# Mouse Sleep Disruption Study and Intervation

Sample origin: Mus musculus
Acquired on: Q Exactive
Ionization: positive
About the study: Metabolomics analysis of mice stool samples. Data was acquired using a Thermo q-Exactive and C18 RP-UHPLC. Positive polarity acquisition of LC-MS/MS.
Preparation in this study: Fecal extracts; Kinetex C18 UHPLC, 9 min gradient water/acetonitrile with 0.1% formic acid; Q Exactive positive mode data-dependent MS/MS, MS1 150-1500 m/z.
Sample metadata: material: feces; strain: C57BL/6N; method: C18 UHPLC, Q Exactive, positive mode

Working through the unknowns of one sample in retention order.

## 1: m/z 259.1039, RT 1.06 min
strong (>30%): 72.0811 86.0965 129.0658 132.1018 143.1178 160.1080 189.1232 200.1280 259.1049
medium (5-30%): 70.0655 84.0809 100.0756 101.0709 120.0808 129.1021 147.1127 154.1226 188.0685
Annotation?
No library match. Formula: undetermined. Low-mass fragments fit 147.1127 C6H15N2O2+, 129.0658 C5H9N2O2+, 101.0709 C4H9N2O+, 86.0965 C5H12N+, 84.0809 C5H10N+, 72.0811 C4H10N+, 70.0655 C4H8N+. Possible markers: 86.0965 (leucine or isoleucine immonium).

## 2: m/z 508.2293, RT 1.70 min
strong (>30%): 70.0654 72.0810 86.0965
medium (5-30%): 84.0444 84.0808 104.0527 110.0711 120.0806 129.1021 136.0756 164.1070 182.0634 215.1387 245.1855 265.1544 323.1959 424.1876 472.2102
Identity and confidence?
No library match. Formula candidates: C25H38N3O4S2+, score 0.09. Precursor loses 2 H2O to 472.2102. Low-mass fragments fit 86.0965 C5H12N+, 84.0808 C5H10N+, 84.0444 C4H6NO+, 72.0810 C4H10N+, 70.0654 C4H8N+. Possible markers: 86.0965 (leucine or isoleucine immonium), 70.0654 (proline immonium).

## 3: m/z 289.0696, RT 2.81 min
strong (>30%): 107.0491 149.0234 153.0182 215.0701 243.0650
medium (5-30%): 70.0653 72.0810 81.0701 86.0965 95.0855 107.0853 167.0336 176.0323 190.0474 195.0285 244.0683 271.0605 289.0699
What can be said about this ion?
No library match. Formula candidates: C10H14ClN4O4+, score 0.16. Precursor loses H2O to 271.0605, CH2O2 to 243.0650, C2H2O3 to 215.0701. Low-mass fragments fit 107.0853 C8H11+, 95.0855 C7H11+, 86.0965 C5H12N+, 81.0701 C6H9+, 72.0810 C4H10N+, 70.0653 C4H8N+. Possible markers: 86.0965 (leucine or isoleucine immonium).

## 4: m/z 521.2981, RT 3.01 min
strong (>30%): 70.0655 [C4H8N+] 86.0965 [C5H12N+] 120.0808 215.1391 [C10H19N2O3+]
medium (5-30%): 72.0811 [C4H10N+] 84.0444 [C4H6NO+] 84.0810 [C5H10N+] 116.0702 [C5H10NO2+] 132.1018 [C6H14NO2+] 136.0758 [C8H10NO+] 159.0914 [C10H11N2+] 243.1337 [C11H19N2O4+] 245.1859 [C12H25N2O3+] 249.1229 [C13H17N2O3+] 249.1597 [C14H21N2O2+] 277.1183 [C14H17N2O4+] 277.1524 279.1699 [C15H23N2O3+]
Which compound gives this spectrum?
Best ion formula, uncertain: C26H41N4O7+. This scan alone may not settle the call. Confidence 0.86.

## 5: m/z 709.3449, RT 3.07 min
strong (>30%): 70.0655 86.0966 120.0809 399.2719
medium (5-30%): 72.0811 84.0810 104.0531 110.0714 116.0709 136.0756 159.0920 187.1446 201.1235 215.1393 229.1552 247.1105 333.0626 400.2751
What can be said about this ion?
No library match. Formula: undetermined. Low-mass fragments fit 116.0709 C5H10NO2+, 86.0966 C5H12N+, 84.0810 C5H10N+, 72.0811 C4H10N+, 70.0655 C4H8N+. Possible markers: 86.0966 (leucine or isoleucine immonium), 70.0655 (proline immonium).

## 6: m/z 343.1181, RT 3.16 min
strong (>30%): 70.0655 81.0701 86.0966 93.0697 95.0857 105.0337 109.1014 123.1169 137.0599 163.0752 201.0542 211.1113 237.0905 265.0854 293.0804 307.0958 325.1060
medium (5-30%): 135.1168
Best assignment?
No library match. Formula: undetermined. Low-mass fragments fit 135.1168 C10H15+, 123.1169 C9H15+, 109.1014 C8H13+, 95.0857 C7H11+, 93.0697 C7H9+, 86.0966 C5H12N+, 81.0701 C6H9+, 70.0655 C4H8N+. Possible markers: 86.0966 (leucine or isoleucine immonium), 70.0655 (proline immonium).

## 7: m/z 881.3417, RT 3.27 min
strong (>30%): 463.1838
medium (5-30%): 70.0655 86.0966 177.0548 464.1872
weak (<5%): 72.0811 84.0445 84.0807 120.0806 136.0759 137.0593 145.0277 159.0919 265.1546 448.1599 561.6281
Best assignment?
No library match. Formula: undetermined. Low-mass fragments fit 86.0966 C5H12N+, 70.0655 C4H8N+.

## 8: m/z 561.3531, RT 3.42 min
strong (>30%): 70.0654 [C4H8N+] 86.0965 [C5H12N+] 89.0597 120.0808 133.0856 159.0915 [C10H11N2+] 561.3463
medium (5-30%): 72.0811 [C4H10N+] 73.0286 [C3H5O2+] 80.0545 87.0442 [C4H7O2+] 102.0673 116.0704 [C5H10NO2+] 140.0681 177.0542 [C10H9O3+] 177.1122 245.0774 [C9H13N2O6+] 263.1391 [C14H19N2O3+]
Which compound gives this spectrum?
Best ion formula, uncertain: C28H53N2O7S+. This scan alone may not settle the call. Confidence 0.50.
